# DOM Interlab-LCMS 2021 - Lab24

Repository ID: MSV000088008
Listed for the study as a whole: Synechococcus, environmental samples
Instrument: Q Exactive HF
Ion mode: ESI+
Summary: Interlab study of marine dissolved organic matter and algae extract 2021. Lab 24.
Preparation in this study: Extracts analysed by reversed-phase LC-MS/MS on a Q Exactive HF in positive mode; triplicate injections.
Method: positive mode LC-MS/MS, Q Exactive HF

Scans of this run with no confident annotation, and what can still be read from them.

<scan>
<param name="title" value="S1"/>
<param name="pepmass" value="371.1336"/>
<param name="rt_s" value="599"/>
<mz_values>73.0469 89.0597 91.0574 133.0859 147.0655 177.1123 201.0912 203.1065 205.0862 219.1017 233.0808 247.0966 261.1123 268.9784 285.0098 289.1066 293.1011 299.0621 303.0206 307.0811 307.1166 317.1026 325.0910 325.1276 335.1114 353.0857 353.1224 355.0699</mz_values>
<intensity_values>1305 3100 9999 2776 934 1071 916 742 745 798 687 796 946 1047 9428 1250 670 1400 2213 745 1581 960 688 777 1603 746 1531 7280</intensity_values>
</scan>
Ion formula probably C17H23O9+. Much of the strong signal is not assigned to this ion.

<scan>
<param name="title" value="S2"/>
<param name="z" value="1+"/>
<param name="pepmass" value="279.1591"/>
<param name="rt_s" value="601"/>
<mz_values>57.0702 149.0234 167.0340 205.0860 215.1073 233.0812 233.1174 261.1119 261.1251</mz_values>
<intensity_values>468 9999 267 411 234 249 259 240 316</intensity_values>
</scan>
[M+H]+ of C16H22O4; a weak lead is Dibutyl phthalate, CCCCOC(=O)c1ccccc1C(=O)OCCCC or something close to it.
Chance of each structure for C16H22O4 [M+H]+: Dibutyl phthalate, CCCCOC(=O)c1ccccc1C(=O)OCCCC (24%) | Octyl hydrogen phthalate, CCCCCCCCOC(=O)c1ccccc1C(=O)O (9%) | Diisobutyl phthalate, CC(C)COC(=O)c1ccccc1C(=O)OCC(C)C (5%) | Butyl isobutyl phthalate, CCCCOC(=O)c1ccccc1C(=O)OCC(C)C (4%) | something else (58%)
Peak assignments: 57.0702: C4H9+ | 149.0234: C8H5O3+ | 205.0860: C12H13O3+ (C4H10O lost)

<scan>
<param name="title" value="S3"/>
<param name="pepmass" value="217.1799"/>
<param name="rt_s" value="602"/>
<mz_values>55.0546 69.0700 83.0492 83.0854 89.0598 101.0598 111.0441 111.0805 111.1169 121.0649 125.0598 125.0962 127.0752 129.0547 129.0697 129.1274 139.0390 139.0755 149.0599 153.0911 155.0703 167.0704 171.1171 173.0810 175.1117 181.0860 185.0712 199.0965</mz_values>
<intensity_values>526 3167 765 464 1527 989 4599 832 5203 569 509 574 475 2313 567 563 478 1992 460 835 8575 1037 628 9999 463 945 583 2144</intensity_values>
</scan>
Likely formula C12H24O3 ([M+H]+, ion C12H25O3+).

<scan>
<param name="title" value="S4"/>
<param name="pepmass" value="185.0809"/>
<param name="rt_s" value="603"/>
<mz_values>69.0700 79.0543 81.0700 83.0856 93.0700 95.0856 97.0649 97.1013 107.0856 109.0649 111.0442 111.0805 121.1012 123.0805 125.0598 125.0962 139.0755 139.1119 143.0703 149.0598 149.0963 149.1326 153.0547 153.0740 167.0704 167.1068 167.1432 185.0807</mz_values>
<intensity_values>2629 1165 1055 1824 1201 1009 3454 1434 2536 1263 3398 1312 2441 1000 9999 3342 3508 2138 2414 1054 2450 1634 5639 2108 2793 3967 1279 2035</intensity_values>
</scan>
Likely formula C9H12O4 ([M+H]+, ion C9H13O4+).
Peak assignments: 69.0700: C5H9+ | 79.0543: C6H7+ | 81.0700: C6H9+ | 83.0856: C6H11+ | 93.0700: C7H9+ (C2H4O4 lost) | 95.0856: C7H11+ (C2H2O4 lost) | 97.0649: C6H9O+ (C3H4O3 lost) | 97.1013: C7H13+ (C2O4 lost) | 107.0856: C8H11+ (CH2O4 lost) | 109.0649: C7H9O+ (C2H4O3 lost) | 111.0442: C6H7O2+ (C3H6O2 lost) | 111.0805: C7H11O+ (C2H2O3 lost) | 123.0805: C8H11O+ (CH2O3 lost) | 125.0598: C7H9O2+ (C2H4O2 lost) | 139.0755: C8H11O2+ (CH2O2 lost) | 143.0703: C7H11O3+ (C2H2O lost) | 149.0598: C9H9O2+ (2 H2O lost) | 153.0547: C8H9O3+ (CH4O lost) | 167.0704: C9H11O3+ (H2O lost) | 185.0807: C9H13O4+ (precursor)

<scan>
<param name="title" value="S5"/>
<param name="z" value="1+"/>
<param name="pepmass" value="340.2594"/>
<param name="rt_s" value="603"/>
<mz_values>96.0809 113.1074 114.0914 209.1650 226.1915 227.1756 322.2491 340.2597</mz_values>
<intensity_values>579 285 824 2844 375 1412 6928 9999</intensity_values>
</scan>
Likely O=C1CCCCCNC(=O)CCCCCNC(=O)CCCCCN1 (C18H33N3O3, [M+H]+). Class: Lactams.
Chance of each structure for C18H33N3O3 [M+H]+: O=C1CCCCCNC(=O)CCCCCNC(=O)CCCCCN1 (74%) | something else (26%)
Peak assignments: 96.0809: C6H10N+ | 113.1074: C6H13N2+ | 114.0914: C6H12NO+ | 209.1650: C12H21N2O+ | 226.1915: C12H24N3O+ | 227.1756: C12H23N2O2+ | 322.2491: C18H32N3O2+ (H2O lost) | 340.2597: C18H34N3O3+ (precursor)

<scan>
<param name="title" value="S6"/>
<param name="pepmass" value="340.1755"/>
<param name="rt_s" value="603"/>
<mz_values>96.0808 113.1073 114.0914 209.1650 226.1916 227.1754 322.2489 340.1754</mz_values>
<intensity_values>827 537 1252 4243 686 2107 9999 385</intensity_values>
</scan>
Low-mass fragments fit 114.0914 C6H12NO+, 113.1073 C6H13N2+, 96.0808 C6H10N+.

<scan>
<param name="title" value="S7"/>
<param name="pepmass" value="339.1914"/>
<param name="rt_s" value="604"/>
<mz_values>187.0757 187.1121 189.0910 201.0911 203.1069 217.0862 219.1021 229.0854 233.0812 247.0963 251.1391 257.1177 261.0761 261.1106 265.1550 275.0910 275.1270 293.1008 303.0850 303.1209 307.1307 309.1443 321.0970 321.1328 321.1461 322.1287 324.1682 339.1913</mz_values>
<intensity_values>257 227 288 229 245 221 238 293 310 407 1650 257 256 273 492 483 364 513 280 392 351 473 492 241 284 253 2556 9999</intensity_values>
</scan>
Tentative formulas, best first: C17H27N2O5+, score 0.27.

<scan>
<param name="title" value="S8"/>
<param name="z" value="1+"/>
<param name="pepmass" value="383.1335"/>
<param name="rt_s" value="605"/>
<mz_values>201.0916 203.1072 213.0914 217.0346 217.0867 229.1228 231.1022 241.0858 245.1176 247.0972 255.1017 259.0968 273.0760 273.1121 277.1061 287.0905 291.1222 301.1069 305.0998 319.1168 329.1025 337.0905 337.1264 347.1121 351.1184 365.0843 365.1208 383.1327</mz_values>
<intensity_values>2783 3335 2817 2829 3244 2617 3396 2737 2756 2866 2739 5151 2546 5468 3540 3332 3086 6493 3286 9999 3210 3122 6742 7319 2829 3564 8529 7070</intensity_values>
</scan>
Likely formula C18H22O9 ([M+H]+, ion C18H23O9+).
Peak assignments: 201.0916: C13H13O2+ | 203.1072: C13H15O2+ | 213.0914: C14H13O2+ | 217.0346: C8H9O7+ | 217.0867: C13H13O3+ | 229.1228: C15H17O2+ | 231.1022: C14H15O3+ | 241.0858: C15H13O3+ | 245.1176: C15H17O3+ | 247.0972: C14H15O4+ | 255.1017: C16H15O3+ | 259.0968: C15H15O4+ | 273.0760: C15H13O5+ | 273.1121: C16H17O4+ | 291.1222: C16H19O5+ (C2H4O4 lost) | 301.1069: C17H17O5+ (CH6O4 lost) | 329.1025: C18H17O6+ (3 H2O lost) | 347.1121: C18H19O7+ (2 H2O lost) | 383.1327: C18H23O9+ (precursor)

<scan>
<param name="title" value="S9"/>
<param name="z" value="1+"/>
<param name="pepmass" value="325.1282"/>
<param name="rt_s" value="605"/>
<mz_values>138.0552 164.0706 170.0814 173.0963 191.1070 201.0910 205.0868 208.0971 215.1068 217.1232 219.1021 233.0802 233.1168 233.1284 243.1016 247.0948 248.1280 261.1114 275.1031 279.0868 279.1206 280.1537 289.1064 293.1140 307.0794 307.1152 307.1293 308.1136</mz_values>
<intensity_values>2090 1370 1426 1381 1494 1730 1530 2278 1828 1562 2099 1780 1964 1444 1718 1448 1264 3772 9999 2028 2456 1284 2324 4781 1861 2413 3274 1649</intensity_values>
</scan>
Ion formula probably C16H21O7+. This spectrum alone may not be enough to confirm it.

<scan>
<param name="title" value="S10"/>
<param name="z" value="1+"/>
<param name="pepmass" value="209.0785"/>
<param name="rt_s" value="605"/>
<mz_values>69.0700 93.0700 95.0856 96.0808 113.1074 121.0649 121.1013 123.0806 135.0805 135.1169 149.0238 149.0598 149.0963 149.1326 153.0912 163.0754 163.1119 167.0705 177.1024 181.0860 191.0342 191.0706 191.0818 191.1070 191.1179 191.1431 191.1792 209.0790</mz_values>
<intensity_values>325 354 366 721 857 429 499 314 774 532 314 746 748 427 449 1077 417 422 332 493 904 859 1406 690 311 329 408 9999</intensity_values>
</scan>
Ion formula probably C9H14NaO4+.

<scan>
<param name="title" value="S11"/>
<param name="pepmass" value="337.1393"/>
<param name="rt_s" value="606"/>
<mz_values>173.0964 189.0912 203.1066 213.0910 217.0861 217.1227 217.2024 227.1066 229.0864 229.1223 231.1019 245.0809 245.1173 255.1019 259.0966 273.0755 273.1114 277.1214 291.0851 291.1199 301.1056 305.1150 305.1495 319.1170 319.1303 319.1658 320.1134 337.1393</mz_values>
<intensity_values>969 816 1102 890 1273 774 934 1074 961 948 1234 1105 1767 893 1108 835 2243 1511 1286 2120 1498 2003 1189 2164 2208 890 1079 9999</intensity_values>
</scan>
Likely formula C16H20N2O6 ([M+H]+, ion C16H21N2O6+). This scan alone may not settle the call.
Peak assignments: 173.0964: C12H13O+ | 189.0912: C12H13O2+ | 203.1066: C13H15O2+ | 213.0910: C14H13O2+ | 217.0861: C13H13O3+ | 217.1227: C14H17O2+ | 227.1066: C15H15O2+ | 229.0864: C14H13O3+ | 229.1223: C15H17O2+ | 231.1019: C14H15O3+ | 245.0809: C14H13O4+ (C2H8N2O2 lost) | 245.1173: C15H17O3+ (CH4N2O3 lost) | 259.0966: C15H15O4+ (CH6N2O2 lost) | 273.0755: C15H13O5+ (CH8N2O lost) | 320.1134: C16H18NO6+ (NH3 lost) | 337.1393: C16H21N2O6+ (precursor)

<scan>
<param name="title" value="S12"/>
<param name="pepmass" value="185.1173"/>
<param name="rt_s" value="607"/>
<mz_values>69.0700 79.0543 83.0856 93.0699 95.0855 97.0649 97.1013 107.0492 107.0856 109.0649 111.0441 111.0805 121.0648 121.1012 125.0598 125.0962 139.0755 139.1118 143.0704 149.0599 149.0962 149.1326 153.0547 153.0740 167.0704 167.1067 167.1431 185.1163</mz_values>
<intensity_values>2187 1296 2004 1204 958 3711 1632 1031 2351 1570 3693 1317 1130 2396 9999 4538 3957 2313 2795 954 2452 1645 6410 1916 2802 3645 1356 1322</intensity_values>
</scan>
Likely formula C10H16O3 ([M+H]+, ion C10H17O3+).
Peak assignments: 69.0700: C5H9+ | 79.0543: C6H7+ | 83.0856: C6H11+ | 93.0699: C7H9+ (C3H8O3 lost) | 95.0855: C7H11+ (C3H6O3 lost) | 97.0649: C6H9O+ (C4H8O2 lost) | 97.1013: C7H13+ (C3H4O3 lost) | 107.0492: C7H7O+ (C3H10O2 lost) | 107.0856: C8H11+ (C2H6O3 lost) | 109.0649: C7H9O+ (C3H8O2 lost) | 111.0441: C6H7O2+ (C4H10O lost) | 111.0805: C7H11O+ (C3H6O2 lost) | 121.0648: C8H9O+ (C2H8O2 lost) | 121.1012: C9H13+ (CH2O2 + H2O lost) | 125.0598: C7H9O2+ (C3H8O lost) | 125.0962: C8H13O+ (C2H4O2 lost) | 139.0755: C8H11O2+ (C2H6O lost) | 139.1118: C9H15O+ (CH2O2 lost) | 143.0704: C7H11O3+ (C3H6 lost) | 149.0962: C10H13O+ (2 H2O lost) | 167.1067: C10H15O2+ (H2O lost) | 185.1163: C10H17O3+ (precursor)

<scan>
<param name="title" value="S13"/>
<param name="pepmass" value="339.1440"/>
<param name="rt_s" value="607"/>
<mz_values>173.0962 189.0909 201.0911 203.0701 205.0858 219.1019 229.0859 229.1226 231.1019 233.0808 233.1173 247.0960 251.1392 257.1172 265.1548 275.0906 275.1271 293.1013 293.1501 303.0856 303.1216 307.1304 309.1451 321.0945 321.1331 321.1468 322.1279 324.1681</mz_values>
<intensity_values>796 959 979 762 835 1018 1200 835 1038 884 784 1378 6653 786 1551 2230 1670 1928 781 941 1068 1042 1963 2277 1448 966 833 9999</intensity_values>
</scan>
Ion formula probably C17H23O7+.

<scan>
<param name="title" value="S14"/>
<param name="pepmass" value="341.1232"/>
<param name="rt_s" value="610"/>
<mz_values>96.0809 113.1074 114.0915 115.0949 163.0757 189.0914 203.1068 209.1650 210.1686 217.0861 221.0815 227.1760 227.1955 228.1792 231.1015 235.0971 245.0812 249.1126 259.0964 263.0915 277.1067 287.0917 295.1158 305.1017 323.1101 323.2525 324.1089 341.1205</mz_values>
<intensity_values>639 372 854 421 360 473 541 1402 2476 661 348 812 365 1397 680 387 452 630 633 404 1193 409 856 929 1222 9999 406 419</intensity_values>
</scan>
Ion formula probably C16H21O8+. This scan alone may not settle the call. Much of the strong signal is not assigned to this ion.

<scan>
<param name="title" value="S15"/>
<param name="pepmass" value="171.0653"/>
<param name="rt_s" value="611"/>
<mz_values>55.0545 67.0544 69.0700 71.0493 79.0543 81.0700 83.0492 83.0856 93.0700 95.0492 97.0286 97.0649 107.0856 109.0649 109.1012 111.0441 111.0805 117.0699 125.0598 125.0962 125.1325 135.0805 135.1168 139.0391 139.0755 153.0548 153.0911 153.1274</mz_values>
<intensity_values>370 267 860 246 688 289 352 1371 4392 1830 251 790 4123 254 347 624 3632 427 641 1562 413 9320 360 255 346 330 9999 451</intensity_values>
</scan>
Likely formula C8H10O4 ([M+H]+, ion C8H11O4+). Much of the strong signal is not assigned to this ion.

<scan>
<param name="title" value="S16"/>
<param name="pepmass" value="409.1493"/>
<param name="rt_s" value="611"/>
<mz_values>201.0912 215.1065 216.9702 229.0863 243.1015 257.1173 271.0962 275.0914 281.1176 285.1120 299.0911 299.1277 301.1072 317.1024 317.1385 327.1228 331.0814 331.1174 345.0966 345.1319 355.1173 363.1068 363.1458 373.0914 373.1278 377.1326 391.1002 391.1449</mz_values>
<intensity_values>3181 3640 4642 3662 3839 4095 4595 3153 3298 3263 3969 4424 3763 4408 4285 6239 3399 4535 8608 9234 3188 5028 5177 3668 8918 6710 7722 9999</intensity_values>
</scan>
Likely formula C20H24O9 ([M+H]+, ion C20H25O9+).
Peak assignments: 201.0912: C13H13O2+ | 215.1065: C14H15O2+ | 229.0863: C14H13O3+ | 243.1015: C15H15O3+ | 257.1173: C16H17O3+ | 271.0962: C16H15O4+ | 275.0914: C15H15O5+ | 281.1176: C18H17O3+ | 285.1120: C17H17O4+ | 299.0911: C17H15O5+ | 299.1277: C18H19O4+ | 301.1072: C17H17O5+ | 317.1024: C17H17O6+ (C3H8O3 lost) | 317.1385: C18H21O5+ (C2H4O4 lost) | 327.1228: C19H19O5+ (CH6O4 lost) | 331.0814: C17H15O7+ (C3H10O2 lost) | 331.1174: C18H19O6+ (C2H6O3 lost) | 345.0966: C18H17O7+ (C2H8O2 lost) | 355.1173: C20H19O6+ (3 H2O lost) | 363.1068: C18H19O8+ (C2H6O lost) | 373.1278: C20H21O7+ (2 H2O lost)

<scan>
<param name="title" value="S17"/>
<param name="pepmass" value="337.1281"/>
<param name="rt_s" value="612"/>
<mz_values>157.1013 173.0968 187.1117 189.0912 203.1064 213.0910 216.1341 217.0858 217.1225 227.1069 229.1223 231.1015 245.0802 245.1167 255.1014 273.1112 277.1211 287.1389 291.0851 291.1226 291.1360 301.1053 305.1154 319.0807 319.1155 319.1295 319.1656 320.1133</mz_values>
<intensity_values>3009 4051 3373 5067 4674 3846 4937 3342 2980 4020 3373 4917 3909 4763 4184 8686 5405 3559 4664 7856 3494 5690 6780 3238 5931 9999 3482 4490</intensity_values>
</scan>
Ion formula probably C17H21O7+.
Peak assignments: 157.1013: C12H13+ | 173.0968: C12H13O+ | 187.1117: C13H15O+ | 189.0912: C12H13O2+ | 203.1064: C13H15O2+ | 213.0910: C14H13O2+ | 217.0858: C13H13O3+ | 217.1225: C14H17O2+ | 227.1069: C15H15O2+ | 229.1223: C15H17O2+ | 231.1015: C14H15O3+ | 245.0802: C14H13O4+ (C3H8O3 lost) | 245.1167: C15H17O3+ (C2H4O4 lost) | 255.1014: C16H15O3+ (CH6O4 lost) | 291.1226: C16H19O5+ (CH2O2 lost)

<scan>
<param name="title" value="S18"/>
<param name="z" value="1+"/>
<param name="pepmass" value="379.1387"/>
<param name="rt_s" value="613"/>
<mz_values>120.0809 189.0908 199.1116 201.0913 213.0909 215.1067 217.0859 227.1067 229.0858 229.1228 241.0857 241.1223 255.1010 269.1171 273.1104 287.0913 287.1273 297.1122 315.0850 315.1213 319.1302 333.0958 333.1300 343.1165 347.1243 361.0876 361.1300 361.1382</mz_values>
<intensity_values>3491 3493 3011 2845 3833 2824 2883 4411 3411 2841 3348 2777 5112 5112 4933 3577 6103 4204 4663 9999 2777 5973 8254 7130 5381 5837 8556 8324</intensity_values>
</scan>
Precursor loses C6H10O5 to 217.0859. Low-mass fragments fit 120.0809 C8H10N+.

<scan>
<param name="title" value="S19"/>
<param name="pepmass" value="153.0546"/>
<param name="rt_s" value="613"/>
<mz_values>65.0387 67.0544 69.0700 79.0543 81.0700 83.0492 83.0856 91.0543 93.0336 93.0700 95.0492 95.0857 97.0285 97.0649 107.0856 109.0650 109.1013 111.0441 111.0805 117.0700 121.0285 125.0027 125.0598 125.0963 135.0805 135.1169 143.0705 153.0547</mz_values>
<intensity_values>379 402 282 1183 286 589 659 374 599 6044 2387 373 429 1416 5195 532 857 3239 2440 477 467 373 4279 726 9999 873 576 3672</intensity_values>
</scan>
Ion formula C8H9O3+; adduct and structure open.
Peak assignments: 67.0544: C5H7+ (C3H2O3 lost) | 79.0543: C6H7+ (C2H2O3 lost) | 83.0492: C5H7O+ (C3H2O2 lost) | 93.0336: C6H5O+ (C2H4O2 lost) | 95.0492: C6H7O+ (C2H2O2 lost) | 97.0285: C5H5O2+ (C3H4O lost) | 97.0649: C6H9O+ (C2O2 lost) | 109.0650: C7H9O+ (CO2 lost) | 111.0441: C6H7O2+ (C2H2O lost) | 121.0285: C7H5O2+ (CH4O lost) | 125.0598: C7H9O2+ (CO lost) | 153.0547: C8H9O3+ (precursor)
